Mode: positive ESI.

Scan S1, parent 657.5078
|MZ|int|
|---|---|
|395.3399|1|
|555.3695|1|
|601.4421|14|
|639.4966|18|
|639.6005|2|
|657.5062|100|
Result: Tentative composition C39H70NaO6+. Elutes at 6.8 min.
Peaks:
- m/z 601.4421 C35H62NaO6+ (loss of C4H8)
- m/z 639.4966 C39H68NaO5+ (loss of H2O)
- m/z 657.5062 C39H70NaO6+ (precursor)

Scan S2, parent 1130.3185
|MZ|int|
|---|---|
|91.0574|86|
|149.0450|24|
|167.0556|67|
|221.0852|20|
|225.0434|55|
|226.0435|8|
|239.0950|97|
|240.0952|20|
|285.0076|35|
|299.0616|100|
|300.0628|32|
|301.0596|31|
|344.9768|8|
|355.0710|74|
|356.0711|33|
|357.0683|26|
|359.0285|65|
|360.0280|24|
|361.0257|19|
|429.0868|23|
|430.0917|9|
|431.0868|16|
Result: Likely siloxane background ion. Elutes at 6.8 min.

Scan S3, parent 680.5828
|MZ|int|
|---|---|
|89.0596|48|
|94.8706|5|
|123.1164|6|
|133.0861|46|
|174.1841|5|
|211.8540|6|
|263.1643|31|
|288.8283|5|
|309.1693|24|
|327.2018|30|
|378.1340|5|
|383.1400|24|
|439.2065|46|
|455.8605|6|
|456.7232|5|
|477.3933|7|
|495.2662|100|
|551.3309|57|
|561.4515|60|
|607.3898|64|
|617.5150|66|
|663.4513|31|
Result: Tentative composition C41H78NO6+. Some main peaks are unassigned, so the spectrum may be mixed. Elutes at 6.8 min.

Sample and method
Organism: Amycolatopsis
Mass spectrometer: Q-Exactive
Preparation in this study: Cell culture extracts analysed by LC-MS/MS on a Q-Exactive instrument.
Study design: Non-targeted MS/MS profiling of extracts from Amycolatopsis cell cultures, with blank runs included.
Run details: material: cell culture extract; method: Q-Exactive LC-MS/MS
Dataset: Amycolatopsis Extracts
Tags: Amycolatopsis, LC-MS/MS, extracts
